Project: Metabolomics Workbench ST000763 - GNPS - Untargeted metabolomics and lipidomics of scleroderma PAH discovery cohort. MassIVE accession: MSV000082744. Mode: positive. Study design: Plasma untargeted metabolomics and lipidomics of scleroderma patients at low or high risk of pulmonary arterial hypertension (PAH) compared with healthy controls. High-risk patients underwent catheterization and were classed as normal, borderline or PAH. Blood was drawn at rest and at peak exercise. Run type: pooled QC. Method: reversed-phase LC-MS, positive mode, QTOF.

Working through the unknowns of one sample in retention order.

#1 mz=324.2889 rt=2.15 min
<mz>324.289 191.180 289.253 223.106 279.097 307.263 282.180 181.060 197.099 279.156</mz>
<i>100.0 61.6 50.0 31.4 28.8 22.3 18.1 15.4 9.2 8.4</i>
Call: Composition C20H38NO2+; not identified further. This scan alone may not settle the call.
Peak assignments: m/z 191.180 C14H23+; m/z 289.253 C20H33O+ loss of H2O + NH3; m/z 307.263 C20H35O2+ loss of NH3; m/z 324.289 precursor

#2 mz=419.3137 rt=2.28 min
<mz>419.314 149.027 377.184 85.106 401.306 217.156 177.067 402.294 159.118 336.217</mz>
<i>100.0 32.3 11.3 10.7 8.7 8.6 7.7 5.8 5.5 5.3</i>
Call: Best ion formula, uncertain: C26H43O4+.

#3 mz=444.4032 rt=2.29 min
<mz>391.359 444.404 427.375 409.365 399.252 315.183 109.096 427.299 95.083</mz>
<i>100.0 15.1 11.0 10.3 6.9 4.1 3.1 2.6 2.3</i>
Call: Precursor loses H2O + NH3 to 409.365. Candidate ion formulas, none certain: C26H54NO4+, score 0.56. The first would be C26H50O4 as [M+NH4]+.

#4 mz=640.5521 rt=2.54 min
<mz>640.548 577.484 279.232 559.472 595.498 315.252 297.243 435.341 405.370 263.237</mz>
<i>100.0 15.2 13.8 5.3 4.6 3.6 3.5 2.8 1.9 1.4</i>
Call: Best ion formula, uncertain: C38H74NO6+.
Peak assignments: m/z 263.237 C18H31O+; m/z 279.232 C18H31O2+; m/z 297.243 C18H33O3+; m/z 315.252 C18H35O4+; m/z 559.472 C36H63O4+ loss of C2H11NO2; m/z 577.484 C36H65O5+ loss of C2H9NO; m/z 595.498 C36H67O6+ loss of C2H7N; m/z 640.548 precursor

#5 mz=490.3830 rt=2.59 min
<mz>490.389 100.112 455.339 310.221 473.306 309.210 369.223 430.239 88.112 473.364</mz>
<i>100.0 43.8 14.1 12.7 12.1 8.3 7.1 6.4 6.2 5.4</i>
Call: Fragments with one fitting formula: 100.112 C6H14N+, 88.112 C5H14N+.

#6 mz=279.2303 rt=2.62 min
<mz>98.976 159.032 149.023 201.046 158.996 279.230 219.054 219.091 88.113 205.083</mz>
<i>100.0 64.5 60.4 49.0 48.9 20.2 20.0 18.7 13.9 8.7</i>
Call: Best ion formula, uncertain: C18H31O2+. May be an in-source fragment. Some main peaks are unassigned, so the spectrum may be mixed.

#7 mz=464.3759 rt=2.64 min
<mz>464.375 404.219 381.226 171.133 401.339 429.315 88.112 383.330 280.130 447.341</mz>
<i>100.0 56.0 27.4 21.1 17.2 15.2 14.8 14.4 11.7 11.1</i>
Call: Best ion formula, uncertain: C28H50NO4+. This scan alone may not settle the call.

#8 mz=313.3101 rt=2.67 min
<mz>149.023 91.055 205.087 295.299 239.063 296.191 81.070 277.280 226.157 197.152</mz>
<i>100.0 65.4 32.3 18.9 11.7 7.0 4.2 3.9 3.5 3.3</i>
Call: Best ion formula, uncertain: C20H41O2+.

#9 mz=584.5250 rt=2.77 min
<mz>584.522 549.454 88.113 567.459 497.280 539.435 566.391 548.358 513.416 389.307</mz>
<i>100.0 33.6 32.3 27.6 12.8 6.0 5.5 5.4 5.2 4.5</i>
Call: Best ion formula, uncertain: C35H70NO5+.

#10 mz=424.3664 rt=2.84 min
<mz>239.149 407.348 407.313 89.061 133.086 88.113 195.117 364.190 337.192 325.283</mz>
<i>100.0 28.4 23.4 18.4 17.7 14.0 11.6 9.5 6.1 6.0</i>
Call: Fragments with one fitting formula: 133.086 C6H13O3+, 88.113 C5H14N+. Possible markers: 133.086 (polyethylene glycol unit).

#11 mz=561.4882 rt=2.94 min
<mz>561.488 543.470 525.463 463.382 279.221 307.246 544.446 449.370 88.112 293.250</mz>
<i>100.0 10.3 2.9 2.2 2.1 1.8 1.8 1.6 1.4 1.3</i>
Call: Best ion formula, uncertain: C36H65O4+. The call may need more than this one scan.

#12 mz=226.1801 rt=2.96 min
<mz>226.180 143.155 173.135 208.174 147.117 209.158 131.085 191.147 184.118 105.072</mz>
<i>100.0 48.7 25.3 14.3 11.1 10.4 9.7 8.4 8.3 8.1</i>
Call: Composition C13H24NO2+; not identified further. This scan alone may not settle the call.

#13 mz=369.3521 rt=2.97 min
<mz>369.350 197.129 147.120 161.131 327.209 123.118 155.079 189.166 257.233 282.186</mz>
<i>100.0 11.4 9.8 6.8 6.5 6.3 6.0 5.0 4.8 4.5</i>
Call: No annotation.

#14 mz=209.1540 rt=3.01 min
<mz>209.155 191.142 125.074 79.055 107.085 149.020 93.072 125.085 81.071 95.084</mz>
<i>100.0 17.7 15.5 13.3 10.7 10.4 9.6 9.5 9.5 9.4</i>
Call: Composition C13H21O2+; not identified further.

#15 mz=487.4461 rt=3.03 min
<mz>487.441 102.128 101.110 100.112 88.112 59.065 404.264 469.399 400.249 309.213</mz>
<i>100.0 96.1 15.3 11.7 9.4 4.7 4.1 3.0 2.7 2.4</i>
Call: Fragments with one fitting formula: 102.128 C6H16N+, 100.112 C6H14N+, 88.112 C5H14N+. Candidate ion formulas, none certain: C28H59N2O4+, score 0.40.

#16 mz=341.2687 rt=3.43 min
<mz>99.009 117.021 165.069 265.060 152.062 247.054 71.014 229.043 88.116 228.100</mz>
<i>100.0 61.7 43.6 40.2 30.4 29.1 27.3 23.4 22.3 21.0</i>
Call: C20H37O4+; most likely C20H36O4 as [M+H]+. No structure assigned.

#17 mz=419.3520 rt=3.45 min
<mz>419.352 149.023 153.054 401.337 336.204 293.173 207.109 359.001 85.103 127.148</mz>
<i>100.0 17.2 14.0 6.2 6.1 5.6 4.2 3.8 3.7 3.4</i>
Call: Fragments with one fitting formula: 127.148 C9H19+.

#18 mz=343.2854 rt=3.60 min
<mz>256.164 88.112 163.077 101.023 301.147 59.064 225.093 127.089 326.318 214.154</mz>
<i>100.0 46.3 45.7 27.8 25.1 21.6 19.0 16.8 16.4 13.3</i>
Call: Fragments with one fitting formula: 101.023 C4H5O3+, 88.112 C5H14N+.

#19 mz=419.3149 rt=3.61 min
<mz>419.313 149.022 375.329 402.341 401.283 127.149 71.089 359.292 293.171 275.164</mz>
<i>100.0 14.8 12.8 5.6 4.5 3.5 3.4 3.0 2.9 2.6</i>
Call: Best ion formula, uncertain: C26H43O4+. Another ion of the same compound would help confirm this.

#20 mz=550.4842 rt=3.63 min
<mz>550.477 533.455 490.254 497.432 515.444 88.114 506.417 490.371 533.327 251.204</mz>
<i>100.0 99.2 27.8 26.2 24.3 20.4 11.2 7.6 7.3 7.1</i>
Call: Candidate ion formulas, none certain: C34H64NO4+, score 0.38.

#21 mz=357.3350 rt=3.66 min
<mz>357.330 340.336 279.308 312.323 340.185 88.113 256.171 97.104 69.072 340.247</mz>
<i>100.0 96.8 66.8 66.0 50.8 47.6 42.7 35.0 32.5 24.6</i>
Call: Fragments with one fitting formula: 88.113 C5H14N+.

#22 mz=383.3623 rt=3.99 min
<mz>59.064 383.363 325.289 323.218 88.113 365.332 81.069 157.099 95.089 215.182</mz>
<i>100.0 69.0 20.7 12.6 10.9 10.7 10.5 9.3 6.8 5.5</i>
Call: Fragments with one fitting formula: 88.113 C5H14N+, 81.069 C6H9+.

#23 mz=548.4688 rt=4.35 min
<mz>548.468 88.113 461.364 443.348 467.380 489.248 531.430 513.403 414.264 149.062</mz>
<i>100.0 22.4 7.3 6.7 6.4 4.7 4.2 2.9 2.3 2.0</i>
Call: Best ion formula, uncertain: C34H62NO4+. This scan alone may not settle the call.
Peak assignments: m/z 461.364 C29H49O4+ loss of C5H13N; m/z 548.468 precursor

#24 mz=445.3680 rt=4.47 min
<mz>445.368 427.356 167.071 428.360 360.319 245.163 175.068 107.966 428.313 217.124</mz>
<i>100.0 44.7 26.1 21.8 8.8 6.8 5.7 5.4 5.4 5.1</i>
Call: Best ion formula, uncertain: C29H49O3+.
Ranked candidates for C29H48O3 [M+H]+: 0.13 b-hydroxy-4b-methyl-5a-cholest-7-ene-4a-carboxylate, CC(C)CCCC(C)C1CCC2C3=CCC4C(C)(CCC(O)C4(C)C(=O)O)C3CCC21C; 0.03 CC(C)CCCC(C)C1CCC2C3CCC4C(C)(C)OC5CC(=O)OCC54C3CCC12C; 0.84 not listed
Peak assignments: m/z 167.071 C9H11O3+; m/z 217.124 C14H17O2+; m/z 427.356 C29H47O2+ loss of H2O; m/z 445.368 precursor

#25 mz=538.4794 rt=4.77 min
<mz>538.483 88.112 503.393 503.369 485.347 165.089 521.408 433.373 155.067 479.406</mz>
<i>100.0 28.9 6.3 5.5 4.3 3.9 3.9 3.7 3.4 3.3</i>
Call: Precursor loses C3H9N to 479.406. Fragments with one fitting formula: 88.112 C5H14N+.

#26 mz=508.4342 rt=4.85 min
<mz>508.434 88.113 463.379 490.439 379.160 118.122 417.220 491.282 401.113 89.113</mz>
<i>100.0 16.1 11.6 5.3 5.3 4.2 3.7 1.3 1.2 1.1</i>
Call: Precursor loses C2H7N to 463.379. Fragments with one fitting formula: 118.122 C6H16NO+, 88.113 C5H14N+.

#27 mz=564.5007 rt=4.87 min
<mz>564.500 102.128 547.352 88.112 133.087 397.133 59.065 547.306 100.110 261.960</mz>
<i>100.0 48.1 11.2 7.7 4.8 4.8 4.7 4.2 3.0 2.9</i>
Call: Fragments with one fitting formula: 133.087 C6H13O3+, 102.128 C6H16N+, 88.112 C5H14N+. Candidate ion formulas, none certain: C35H66NO4+, score 0.15.

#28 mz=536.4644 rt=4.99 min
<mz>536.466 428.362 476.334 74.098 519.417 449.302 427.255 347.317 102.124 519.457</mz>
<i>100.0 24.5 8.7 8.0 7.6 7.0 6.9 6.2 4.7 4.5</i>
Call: Fragments with one fitting formula: 74.098 C4H12N+.

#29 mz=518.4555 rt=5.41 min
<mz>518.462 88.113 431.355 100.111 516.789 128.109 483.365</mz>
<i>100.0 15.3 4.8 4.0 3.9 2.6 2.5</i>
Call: Fragments with one fitting formula: 88.113 C5H14N+. Candidate ion formulas, none certain: C33H60NO3+, score 0.33.

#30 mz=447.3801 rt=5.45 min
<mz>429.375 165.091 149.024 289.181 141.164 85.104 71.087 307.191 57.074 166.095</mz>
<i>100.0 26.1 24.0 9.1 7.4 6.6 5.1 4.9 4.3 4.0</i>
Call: Fragments with one fitting formula: 141.164 C10H21+. Candidate ion formulas, none certain: C29H51O3+, score 0.38.

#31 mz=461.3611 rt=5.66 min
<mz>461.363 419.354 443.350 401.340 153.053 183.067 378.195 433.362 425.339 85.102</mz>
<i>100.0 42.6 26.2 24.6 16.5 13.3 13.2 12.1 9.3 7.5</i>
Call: Best ion formula, uncertain: C29H49O4+.
Peak assignments: m/z 85.102 C6H13+; m/z 183.067 C9H11O4+; m/z 401.340 C27H45O2+ loss of C2H4O2; m/z 419.354 C27H47O3+ loss of C2H2O; m/z 425.339 C29H45O2+ loss of 2 H2O; m/z 443.350 C29H47O3+ loss of H2O; m/z 461.363 precursor

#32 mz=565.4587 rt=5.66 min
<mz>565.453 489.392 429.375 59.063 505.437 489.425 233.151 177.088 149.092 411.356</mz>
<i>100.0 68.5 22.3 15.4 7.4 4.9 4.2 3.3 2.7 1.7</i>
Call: Precursor loses C2H4O2 to 505.437. Candidate ion formulas, none certain: C33H61N2O5+, score 0.34.

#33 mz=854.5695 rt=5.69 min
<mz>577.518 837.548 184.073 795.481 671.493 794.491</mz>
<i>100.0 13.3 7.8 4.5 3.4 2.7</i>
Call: Tentatively the lipid PI 34:1 (C43H81O13P, [M+NH4]+).
Peak assignments: m/z 184.073 C5H15NO4P+; m/z 577.518 C37H69O4+; m/z 837.548 C43H82O13P+ loss of NH3

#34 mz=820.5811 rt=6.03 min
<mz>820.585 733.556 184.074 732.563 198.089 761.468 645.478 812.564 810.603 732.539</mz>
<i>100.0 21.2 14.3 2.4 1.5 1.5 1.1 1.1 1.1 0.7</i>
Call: Best ion formula, uncertain: C47H83NO8P+. This scan alone may not settle the call.
Peak assignments: m/z 184.074 C5H15NO4P+; m/z 198.089 C6H17NO4P+; m/z 733.556 C44H78O6P+ loss of C3H5NO2; m/z 820.585 precursor
